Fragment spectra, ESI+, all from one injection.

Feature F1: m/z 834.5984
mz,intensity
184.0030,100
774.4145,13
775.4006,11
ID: A weak lead: PC 40:6, C48H84NO8P, [M+H]+. Eluted at 1207 s.

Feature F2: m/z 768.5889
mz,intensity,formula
184.0367,100,C4H11NO5P+
502.2543,7,
627.5002,20,
708.4972,16,
709.4775,8,
ID: Likely formula C44H82NO7P ([M+H]+, ion C44H83NO7P+). Eluted at 1209 s.

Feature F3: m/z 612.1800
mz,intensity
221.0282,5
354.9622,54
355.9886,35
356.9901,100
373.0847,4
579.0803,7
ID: Likely siloxane background ion. A better scan would help confirm this. Eluted at 1223 s.

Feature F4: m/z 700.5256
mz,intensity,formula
337.1942,27,
364.1678,100,C19H27NO4P+
682.4153,12,
ID: Best ion formula, uncertain: C39H75NO7P+. A better scan would help confirm this. Eluted at 1225 s.

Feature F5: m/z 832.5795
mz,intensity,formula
146.9818,40,C2H5NaO4P+
341.3046,7,C21H41O3+
489.2379,4,C25H39NaO6P+
627.5346,16,C41H71O4+
649.5169,100,
773.5092,19,C43H75NaO8P+ loss of C3H9N
832.5825,6,C46H84NNaO8P+ precursor
ID: A weak lead: PC 38:4, C46H84NO8P, [M+Na]+. Eluted at 1237 s.

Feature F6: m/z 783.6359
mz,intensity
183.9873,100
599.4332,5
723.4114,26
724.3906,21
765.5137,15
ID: Best ion formula, uncertain: C45H88N2O6P+. A better scan would help confirm this. Eluted at 1242 s.

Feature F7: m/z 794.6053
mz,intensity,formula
184.0038,100,
653.5120,29,C38H72NO5P+•
733.4781,5,
734.4778,44,
735.4380,24,
ID: Likely the lipid PC 38:3 (C46H86NO8P, [M+H-H2O]+). A better scan would help confirm this. Eluted at 1246 s.

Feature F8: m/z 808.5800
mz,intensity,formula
146.9818,66,C2H5NaO4P+
603.5347,34,C39H71O4+
625.5167,100,
749.5088,58,C41H75NaO8P+ loss of C3H9N
808.5830,36,C44H84NNaO8P+ precursor
ID: Best ion formula, uncertain: C44H84NNaO8P+. Class: Glycerophospholipids. Eluted at 1254 s.

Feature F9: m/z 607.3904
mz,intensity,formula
439.2033,28,C26H32O4P+
495.2659,100,C30H40O4P+
551.3289,22,C34H48O4P+ loss of C4H8
ID: Likely formula C38H55O4P ([M+H]+, ion C38H56O4P+). Eluted at 1265 s.
Structure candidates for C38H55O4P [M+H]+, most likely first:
- CC(C)(C)c1ccc(OP(=O)(Oc2ccc(C(C)(C)C)cc2C(C)(C)C)Oc2ccc(C(C)(C)C)cc2C(C)(C)C)cc1 (in silico) 16%
- (2-tert-butylphenyl) bis(2,4-ditert-butylphenyl) phosphate, CC(C)(C)c1ccc(OP(=O)(Oc2ccccc2C(C)(C)C)Oc2ccc(C(C)(C)C)cc2C(C)(C)C)c(C(C)(C)C)c1 4%
- not listed 80%

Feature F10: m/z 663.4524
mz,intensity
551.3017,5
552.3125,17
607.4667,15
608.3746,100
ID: Ion formula C42H64O4P+; adduct and structure open. A better scan would help confirm this. Some main peaks are unassigned, so the spectrum may be mixed. Eluted at 1269 s.

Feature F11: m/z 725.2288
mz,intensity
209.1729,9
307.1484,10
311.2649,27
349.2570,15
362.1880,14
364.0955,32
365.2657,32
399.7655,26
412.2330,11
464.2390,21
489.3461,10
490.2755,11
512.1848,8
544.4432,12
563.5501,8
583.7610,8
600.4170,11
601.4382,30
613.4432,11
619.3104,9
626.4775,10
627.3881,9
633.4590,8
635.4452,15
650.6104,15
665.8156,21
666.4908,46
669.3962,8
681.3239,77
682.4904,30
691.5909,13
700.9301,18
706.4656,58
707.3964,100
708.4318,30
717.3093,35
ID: Best ion formula, uncertain: C33H41O18+. A better scan would help confirm this. Some main peaks are unassigned, so the spectrum may be mixed. Eluted at 1294 s.

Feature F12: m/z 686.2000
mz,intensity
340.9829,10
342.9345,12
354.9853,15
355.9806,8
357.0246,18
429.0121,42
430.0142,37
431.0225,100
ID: Likely siloxane background ion. A better scan would help confirm this. Eluted at 1299 s.

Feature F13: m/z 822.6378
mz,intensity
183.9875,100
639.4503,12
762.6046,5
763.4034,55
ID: Best ion formula, uncertain: C48H89NO7P+. A better scan would help confirm this. Eluted at 1301 s.

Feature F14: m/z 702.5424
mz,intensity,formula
339.2398,26,C19H33NO4+•
364.2175,100,
390.2364,16,
392.2253,6,
684.4831,15,
ID: Best ion formula, uncertain: C39H77NO7P+. A better scan would help confirm this. Eluted at 1305 s.

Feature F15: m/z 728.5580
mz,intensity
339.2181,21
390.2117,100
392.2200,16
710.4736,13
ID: Ion formula C41H79NO7P+; adduct and structure open. A better scan would help confirm this. Eluted at 1313 s.

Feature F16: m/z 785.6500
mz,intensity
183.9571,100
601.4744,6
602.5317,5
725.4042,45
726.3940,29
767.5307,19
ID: Best ion formula, uncertain: C45H90N2O6P+. Eluted at 1317 s.

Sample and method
Sample origin: Homo sapiens
MS platform: LTQ Velos ETD
Material: blood plasma
Method: LC-MS/MS lipidomics, positive mode
Clinical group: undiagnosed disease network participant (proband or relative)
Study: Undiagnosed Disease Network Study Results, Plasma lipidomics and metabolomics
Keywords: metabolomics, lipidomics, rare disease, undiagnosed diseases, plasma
